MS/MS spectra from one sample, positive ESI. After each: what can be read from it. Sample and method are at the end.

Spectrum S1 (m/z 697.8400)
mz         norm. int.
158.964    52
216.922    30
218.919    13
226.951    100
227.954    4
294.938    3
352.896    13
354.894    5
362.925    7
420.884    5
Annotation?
Likely inorganic or metal-containing ion. RT = 2.7 min

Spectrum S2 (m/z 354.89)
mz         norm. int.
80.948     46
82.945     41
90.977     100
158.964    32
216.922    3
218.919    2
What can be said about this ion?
Likely inorganic or metal-containing ion. RT = 2.8 min

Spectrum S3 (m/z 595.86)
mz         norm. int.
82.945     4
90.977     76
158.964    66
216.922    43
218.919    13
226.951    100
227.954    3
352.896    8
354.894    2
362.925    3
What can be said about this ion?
Likely inorganic or metal-containing ion. RT = 2.8 min

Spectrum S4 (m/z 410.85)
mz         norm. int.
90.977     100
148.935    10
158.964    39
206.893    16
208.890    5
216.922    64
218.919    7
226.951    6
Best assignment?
Likely inorganic or metal-containing ion. RT = 2.8 min

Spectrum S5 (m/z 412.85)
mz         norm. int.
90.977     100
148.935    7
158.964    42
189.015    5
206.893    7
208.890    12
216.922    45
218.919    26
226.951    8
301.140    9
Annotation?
Likely inorganic or metal-containing ion. RT = 2.8 min

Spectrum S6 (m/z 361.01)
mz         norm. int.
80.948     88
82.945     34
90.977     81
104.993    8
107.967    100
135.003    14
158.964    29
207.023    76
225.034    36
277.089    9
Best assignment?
Likely inorganic or metal-containing ion. RT = 2.8 min

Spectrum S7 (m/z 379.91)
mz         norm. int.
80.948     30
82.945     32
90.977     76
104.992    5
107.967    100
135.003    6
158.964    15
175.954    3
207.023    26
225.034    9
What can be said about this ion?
Likely inorganic or metal-containing ion. RT = 2.8 min

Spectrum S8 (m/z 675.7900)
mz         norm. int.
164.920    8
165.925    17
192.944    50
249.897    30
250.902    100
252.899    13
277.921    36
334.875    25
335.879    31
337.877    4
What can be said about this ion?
Likely inorganic or metal-containing ion. RT = 2.9 min

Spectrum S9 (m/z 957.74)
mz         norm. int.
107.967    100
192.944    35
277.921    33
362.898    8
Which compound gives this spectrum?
Reads as salt cluster ion (N11O33Na12+). RT = 2.9 min

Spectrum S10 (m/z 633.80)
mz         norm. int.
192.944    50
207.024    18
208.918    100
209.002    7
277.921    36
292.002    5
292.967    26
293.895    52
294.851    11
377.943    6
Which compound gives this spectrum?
Likely inorganic or metal-containing ion. RT = 2.9 min

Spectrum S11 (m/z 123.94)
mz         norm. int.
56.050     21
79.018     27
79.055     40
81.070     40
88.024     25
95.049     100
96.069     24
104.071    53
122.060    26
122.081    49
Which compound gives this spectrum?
Not annotated. RT = 3.0 min

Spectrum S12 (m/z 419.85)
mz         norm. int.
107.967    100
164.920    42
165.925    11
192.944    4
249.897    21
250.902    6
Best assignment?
Likely inorganic or metal-containing ion. RT = 3.0 min

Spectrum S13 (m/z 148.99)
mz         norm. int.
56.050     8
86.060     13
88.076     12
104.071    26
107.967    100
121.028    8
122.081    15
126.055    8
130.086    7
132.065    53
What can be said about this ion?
No annotation. RT = 3.0 min

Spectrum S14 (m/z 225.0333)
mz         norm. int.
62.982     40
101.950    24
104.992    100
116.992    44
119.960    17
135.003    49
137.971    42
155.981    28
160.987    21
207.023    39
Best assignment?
Unassigned. RT = 3.0 min

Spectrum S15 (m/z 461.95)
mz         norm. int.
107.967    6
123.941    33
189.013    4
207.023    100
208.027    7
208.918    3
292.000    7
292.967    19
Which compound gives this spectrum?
No annotation. RT = 3.0 min

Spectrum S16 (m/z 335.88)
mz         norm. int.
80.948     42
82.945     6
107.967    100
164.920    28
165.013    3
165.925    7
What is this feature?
Likely inorganic or metal-containing ion. RT = 3.0 min

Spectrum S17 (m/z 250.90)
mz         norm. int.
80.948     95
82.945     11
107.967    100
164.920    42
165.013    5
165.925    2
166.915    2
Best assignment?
Likely inorganic or metal-containing ion. RT = 3.0 min

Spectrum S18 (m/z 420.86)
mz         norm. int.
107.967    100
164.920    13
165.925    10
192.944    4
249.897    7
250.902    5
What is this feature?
Likely inorganic or metal-containing ion. RT = 3.1 min

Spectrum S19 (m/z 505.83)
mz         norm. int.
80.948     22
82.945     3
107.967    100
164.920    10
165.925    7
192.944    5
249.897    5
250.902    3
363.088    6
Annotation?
Likely inorganic or metal-containing ion. RT = 3.1 min

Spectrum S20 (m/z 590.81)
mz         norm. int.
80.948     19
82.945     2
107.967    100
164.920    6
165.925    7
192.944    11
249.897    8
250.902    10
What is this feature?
Likely inorganic or metal-containing ion. RT = 3.1 min

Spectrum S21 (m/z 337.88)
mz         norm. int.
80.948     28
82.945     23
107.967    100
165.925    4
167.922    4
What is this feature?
Likely inorganic or metal-containing ion. RT = 3.1 min

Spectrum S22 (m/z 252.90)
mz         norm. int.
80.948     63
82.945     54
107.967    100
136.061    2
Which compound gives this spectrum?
Likely inorganic or metal-containing ion. RT = 3.1 min

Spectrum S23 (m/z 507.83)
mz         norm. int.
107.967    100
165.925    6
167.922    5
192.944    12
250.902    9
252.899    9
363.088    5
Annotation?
Likely inorganic or metal-containing ion. RT = 3.1 min

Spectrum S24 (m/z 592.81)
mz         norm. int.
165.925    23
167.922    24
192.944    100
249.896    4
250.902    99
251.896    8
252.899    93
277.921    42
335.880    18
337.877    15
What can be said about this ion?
Likely inorganic or metal-containing ion. RT = 3.1 min

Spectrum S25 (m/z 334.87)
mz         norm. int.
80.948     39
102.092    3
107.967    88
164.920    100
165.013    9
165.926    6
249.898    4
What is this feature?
Likely inorganic or metal-containing ion. RT = 3.2 min

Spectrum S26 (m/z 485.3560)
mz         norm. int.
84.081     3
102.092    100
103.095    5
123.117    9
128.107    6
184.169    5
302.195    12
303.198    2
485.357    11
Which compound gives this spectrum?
By mass alone: 123.117 C9H15+, 102.092 C5H12NO+. RT = 3.2 min

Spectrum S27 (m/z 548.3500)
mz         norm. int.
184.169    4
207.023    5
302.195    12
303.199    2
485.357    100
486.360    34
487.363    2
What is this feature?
No annotation. RT = 3.2 min

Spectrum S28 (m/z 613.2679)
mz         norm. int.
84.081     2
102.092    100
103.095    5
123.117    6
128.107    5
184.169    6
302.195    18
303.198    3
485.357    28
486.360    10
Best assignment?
By mass alone: 123.117 C9H15+, 102.092 C5H12NO+. RT = 3.2 min

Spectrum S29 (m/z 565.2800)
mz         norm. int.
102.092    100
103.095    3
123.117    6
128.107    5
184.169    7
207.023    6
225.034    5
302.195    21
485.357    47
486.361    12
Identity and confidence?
By mass alone: 123.117 C9H15+, 102.092 C5H12NO+. RT = 3.2 min

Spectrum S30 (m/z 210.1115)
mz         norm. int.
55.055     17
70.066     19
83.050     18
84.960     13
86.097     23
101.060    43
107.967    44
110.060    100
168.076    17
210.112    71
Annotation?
By mass alone: 110.060 C6H8NO+, 101.060 C5H9O2+, 86.097 C5H12N+, 83.050 C5H7O+, 70.066 C4H8N+, 55.055 C4H7+. RT = 3.2 min

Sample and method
Organism: Nostoc punctiforme
Acquired on: Q Exactive
Study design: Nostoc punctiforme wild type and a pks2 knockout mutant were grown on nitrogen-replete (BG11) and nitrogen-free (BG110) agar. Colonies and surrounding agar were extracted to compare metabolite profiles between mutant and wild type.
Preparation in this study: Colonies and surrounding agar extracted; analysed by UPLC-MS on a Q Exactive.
Genotype: wild type
Medium: BG11 agar (with nitrogen)
Extract: colony and surrounding agar
Strain: ATCC 29133 (PCC 73102)
Study: Nostoc punctiforme ATCC 29133
